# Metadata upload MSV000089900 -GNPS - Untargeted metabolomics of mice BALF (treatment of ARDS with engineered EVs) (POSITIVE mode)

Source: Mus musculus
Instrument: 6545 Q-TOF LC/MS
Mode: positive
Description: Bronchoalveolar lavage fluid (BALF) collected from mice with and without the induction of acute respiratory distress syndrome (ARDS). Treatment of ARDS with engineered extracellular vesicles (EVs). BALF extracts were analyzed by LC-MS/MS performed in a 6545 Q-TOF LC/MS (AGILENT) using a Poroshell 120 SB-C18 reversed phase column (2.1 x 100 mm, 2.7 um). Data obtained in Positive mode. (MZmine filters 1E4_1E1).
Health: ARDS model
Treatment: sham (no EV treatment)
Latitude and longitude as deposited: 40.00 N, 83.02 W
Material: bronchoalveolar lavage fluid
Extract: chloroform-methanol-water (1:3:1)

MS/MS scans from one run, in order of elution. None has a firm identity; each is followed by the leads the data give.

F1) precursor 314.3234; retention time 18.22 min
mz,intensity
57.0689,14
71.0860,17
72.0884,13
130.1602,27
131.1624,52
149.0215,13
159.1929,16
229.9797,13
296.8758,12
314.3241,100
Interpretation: Not annotated.

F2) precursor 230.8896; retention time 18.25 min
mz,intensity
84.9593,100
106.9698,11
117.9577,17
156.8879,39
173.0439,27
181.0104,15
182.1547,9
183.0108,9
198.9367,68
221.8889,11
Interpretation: Reads as inorganic or metal-containing ion.

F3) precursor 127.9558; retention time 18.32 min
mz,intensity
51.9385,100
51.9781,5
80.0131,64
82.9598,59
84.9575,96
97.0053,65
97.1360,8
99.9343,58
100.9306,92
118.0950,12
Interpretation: Reads as inorganic or metal-containing ion.

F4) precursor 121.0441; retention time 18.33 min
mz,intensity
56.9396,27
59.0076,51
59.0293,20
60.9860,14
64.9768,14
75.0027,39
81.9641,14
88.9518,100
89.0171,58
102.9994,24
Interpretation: Losses from the precursor: CH4O to 89.0171, C2H6O to 75.0027.

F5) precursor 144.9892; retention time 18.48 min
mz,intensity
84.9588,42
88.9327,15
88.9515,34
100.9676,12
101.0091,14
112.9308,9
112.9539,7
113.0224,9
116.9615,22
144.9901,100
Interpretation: Reads as inorganic or metal-containing ion.

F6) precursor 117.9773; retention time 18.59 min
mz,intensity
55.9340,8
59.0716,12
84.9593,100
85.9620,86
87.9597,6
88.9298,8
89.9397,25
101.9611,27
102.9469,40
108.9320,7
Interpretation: Reads as inorganic or metal-containing ion.

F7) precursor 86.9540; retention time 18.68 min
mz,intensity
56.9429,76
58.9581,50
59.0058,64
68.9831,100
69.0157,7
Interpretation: Reads as inorganic or metal-containing ion.

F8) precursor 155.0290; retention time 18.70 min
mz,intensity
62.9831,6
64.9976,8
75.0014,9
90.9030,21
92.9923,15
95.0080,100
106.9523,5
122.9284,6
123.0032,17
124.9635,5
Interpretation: Losses from the precursor: CH4O to 123.0032, C2H4O2 to 95.0080.

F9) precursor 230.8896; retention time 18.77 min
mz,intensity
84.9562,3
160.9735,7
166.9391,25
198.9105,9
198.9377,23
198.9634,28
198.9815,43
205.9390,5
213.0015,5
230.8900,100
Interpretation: Reads as inorganic or metal-containing ion.

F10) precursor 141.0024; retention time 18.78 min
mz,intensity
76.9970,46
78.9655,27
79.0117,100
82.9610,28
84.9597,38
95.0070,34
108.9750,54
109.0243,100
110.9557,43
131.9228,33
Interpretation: Reads as inorganic or metal-containing ion.

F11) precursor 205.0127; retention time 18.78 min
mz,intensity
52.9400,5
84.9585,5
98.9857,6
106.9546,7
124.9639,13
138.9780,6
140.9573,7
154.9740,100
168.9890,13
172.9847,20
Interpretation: Reads as inorganic or metal-containing ion.

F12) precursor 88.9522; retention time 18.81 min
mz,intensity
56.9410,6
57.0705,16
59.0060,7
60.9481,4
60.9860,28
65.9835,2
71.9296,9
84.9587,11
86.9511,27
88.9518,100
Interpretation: Reads as inorganic or metal-containing ion.

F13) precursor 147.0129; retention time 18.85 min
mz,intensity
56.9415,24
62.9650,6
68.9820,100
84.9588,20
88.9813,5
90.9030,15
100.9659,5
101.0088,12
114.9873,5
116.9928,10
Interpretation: Reads as inorganic or metal-containing ion.

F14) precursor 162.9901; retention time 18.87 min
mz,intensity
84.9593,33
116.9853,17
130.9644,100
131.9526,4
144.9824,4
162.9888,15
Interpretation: Reads as inorganic or metal-containing ion.

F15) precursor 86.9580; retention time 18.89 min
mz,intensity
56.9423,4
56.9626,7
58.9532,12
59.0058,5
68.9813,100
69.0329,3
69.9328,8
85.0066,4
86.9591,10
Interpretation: Reads as inorganic or metal-containing ion.

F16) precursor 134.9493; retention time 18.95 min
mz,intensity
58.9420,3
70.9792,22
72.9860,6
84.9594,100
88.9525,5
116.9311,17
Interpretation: Reads as inorganic or metal-containing ion.

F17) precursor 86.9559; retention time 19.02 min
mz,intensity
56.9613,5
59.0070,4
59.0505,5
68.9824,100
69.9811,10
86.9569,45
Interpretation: Reads as inorganic or metal-containing ion. A better scan would help confirm this.

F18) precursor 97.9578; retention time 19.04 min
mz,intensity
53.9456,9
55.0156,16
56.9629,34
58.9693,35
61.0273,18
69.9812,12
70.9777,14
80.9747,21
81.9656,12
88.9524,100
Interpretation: Reads as inorganic or metal-containing ion.

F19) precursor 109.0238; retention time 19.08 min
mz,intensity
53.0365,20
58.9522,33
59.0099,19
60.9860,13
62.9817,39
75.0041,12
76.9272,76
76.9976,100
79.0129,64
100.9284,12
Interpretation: Losses from the precursor: CH2O to 79.0129, CH4O to 76.9976, C2H6O to 62.9817.

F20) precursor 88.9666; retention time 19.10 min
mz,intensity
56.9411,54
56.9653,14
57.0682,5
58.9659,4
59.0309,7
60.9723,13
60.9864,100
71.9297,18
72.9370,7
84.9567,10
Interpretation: Reads as inorganic or metal-containing ion.

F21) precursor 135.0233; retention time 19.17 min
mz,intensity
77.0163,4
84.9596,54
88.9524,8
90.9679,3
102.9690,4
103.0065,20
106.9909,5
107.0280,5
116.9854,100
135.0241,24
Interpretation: Reads as inorganic or metal-containing ion.

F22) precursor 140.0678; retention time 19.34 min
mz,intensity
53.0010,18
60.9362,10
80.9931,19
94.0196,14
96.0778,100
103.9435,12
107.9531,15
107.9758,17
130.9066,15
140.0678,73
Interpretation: Tentative composition C5H11NNaO2+. A better scan would help confirm this.
Annotated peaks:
- 53.0010 = C3HO+ (loss of C2H10NNaO)
- 96.0778 = C4H11NNa+ (loss of CO2)
- 140.0678 = C5H11NNaO2+ (precursor)

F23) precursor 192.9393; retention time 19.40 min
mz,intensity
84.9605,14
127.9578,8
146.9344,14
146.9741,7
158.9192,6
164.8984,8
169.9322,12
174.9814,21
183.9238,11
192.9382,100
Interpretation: Reads as inorganic or metal-containing ion.

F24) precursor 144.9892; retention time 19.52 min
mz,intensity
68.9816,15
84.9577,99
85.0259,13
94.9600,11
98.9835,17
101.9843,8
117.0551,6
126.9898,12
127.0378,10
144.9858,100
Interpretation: Reads as inorganic or metal-containing ion.

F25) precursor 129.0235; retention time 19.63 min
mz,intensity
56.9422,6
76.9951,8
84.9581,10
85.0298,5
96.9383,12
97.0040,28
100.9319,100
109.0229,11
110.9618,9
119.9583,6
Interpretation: Reads as inorganic or metal-containing ion.

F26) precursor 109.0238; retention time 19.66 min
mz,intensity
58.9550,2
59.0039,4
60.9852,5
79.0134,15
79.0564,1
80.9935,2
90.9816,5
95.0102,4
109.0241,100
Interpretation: Losses from the precursor: C2H4 to 80.9935, CH2O to 79.0134.

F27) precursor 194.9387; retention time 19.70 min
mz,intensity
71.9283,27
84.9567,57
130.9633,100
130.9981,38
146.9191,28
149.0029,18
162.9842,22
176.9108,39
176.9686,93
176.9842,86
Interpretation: Reads as inorganic or metal-containing ion.

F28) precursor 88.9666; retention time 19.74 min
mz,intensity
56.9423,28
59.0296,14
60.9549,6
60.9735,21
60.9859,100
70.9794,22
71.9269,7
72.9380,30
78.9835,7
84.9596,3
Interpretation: Reads as inorganic or metal-containing ion.

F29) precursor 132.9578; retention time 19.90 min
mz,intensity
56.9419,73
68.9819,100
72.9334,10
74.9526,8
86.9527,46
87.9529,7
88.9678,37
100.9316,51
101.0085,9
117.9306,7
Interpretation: Reads as inorganic or metal-containing ion.

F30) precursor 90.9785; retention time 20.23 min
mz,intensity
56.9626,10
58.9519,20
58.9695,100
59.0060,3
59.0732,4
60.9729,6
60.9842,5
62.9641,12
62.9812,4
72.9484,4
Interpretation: Reads as inorganic or metal-containing ion.

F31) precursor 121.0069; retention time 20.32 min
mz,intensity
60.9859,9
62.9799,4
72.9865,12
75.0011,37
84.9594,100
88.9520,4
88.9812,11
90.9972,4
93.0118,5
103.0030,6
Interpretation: Reads as inorganic or metal-containing ion.

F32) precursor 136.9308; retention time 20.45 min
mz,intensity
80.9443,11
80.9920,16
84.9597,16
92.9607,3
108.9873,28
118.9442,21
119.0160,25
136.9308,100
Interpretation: Reads as inorganic or metal-containing ion.

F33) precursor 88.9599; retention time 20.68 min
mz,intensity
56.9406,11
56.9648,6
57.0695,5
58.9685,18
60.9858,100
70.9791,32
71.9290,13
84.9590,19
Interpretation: Reads as inorganic or metal-containing ion.

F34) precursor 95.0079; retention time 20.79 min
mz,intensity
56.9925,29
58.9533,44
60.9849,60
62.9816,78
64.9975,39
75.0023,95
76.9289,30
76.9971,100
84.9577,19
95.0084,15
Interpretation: Losses from the precursor: H2O to 76.9971, HF to 75.0023, CH2O to 64.9975, CH4O to 62.9816.
